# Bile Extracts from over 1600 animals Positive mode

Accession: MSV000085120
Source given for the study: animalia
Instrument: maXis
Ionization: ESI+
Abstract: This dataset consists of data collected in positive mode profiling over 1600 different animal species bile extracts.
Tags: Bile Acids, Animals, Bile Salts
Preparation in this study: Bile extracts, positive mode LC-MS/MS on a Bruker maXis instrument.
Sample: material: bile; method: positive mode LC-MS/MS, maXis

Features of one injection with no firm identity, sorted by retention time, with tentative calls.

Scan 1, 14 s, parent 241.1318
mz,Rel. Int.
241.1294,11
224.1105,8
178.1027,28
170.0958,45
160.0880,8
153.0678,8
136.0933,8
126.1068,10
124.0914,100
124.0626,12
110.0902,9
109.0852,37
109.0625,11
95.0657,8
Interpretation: Best ion formula, uncertain: C10H17N4O3+. A better scan would help confirm this. Much of the strong signal is not assigned to this ion.

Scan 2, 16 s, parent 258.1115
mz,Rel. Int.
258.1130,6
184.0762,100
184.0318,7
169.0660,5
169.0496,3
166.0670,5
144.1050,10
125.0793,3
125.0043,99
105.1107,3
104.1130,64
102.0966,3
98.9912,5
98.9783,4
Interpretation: Best ion formula, uncertain: C8H21NO6P+. A better scan would help confirm this. Much of the strong signal is not assigned to this ion.

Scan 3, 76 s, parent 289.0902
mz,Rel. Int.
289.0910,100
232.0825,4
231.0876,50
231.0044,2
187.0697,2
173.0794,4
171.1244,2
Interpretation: Best ion formula, uncertain: C10H18NaO8+. A better scan would help confirm this.
Peak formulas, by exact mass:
289.0910: C10H18NaO8+ (precursor)
231.0876: C10H15O6+ (loss of H3NaO2)

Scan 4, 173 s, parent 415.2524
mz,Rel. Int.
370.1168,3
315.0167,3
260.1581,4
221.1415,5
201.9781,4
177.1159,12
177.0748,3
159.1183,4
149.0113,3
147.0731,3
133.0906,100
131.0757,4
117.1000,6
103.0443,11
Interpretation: Best ion formula, uncertain: C18H39O10+. Much of the strong signal is not assigned to this ion.

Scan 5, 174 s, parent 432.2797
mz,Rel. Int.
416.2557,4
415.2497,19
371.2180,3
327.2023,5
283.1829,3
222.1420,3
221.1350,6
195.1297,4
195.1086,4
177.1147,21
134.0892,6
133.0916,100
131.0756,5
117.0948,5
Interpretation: Ion formula C18H42NO10+; adduct and structure open. A better scan would help confirm this. Much of the strong signal is not assigned to this ion.

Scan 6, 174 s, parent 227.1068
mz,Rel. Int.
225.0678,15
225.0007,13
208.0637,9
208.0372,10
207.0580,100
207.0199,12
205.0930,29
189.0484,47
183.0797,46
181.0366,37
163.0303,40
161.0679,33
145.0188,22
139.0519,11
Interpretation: Best ion formula, uncertain: C15H15O2+. A better scan would help confirm this. Much of the strong signal is not assigned to this ion.

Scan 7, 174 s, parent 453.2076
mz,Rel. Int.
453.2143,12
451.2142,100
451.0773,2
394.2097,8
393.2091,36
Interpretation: Best ion formula, uncertain: C18H38KO10+. Another ion of the same compound would help confirm this. Much of the strong signal is not assigned to this ion.

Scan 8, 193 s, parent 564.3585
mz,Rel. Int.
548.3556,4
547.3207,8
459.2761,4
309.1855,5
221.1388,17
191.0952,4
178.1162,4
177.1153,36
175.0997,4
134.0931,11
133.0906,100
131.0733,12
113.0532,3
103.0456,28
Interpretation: Ion formula C24H54NO13+; adduct and structure open. Much of the strong signal is not assigned to this ion.

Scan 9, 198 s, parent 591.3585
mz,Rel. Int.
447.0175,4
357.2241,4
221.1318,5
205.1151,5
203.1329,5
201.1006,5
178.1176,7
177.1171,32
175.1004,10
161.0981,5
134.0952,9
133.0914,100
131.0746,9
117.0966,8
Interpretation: Ion formula C26H55O14+; adduct and structure open. Much of the strong signal is not assigned to this ion.

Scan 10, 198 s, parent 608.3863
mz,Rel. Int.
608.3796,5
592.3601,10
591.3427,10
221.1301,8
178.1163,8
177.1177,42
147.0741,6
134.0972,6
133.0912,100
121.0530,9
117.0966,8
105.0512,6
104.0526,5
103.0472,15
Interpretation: Best ion formula, uncertain: C26H58NO14+. Much of the strong signal is not assigned to this ion.

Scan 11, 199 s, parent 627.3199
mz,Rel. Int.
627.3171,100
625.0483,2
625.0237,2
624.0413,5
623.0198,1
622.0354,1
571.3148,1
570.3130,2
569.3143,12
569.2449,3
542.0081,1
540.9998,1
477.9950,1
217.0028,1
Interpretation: Best ion formula, uncertain: C26H52NaO15+. Another ion of the same compound would help confirm this.
Peak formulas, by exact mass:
627.3171: C26H52NaO15+ (precursor)
569.2449: C22H42NaO15+ (loss of C4H10)

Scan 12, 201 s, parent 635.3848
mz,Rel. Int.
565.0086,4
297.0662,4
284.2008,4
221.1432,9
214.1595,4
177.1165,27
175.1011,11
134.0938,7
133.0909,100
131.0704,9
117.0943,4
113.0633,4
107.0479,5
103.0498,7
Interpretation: Best ion formula, uncertain: C28H59O15+. Another ion of the same compound would help confirm this. Much of the strong signal is not assigned to this ion.

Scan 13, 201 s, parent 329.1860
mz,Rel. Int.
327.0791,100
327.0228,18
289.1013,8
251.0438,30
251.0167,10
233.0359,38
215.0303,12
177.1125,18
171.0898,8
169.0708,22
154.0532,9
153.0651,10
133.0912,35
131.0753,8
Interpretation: Best ion formula, uncertain: C19H25N2O3+. A better scan would help confirm this. Much of the strong signal is not assigned to this ion.

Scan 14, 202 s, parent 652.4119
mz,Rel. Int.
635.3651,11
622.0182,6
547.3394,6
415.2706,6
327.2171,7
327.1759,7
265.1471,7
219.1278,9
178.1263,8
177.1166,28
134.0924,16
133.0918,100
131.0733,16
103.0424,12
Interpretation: Best ion formula, uncertain: C28H62NO15+. Much of the strong signal is not assigned to this ion.

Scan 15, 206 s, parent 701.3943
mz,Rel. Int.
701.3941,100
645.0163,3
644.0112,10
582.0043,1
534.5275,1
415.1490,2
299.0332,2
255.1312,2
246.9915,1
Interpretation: Best ion formula, uncertain: C30H62NaO16+. Another ion of the same compound would help confirm this.
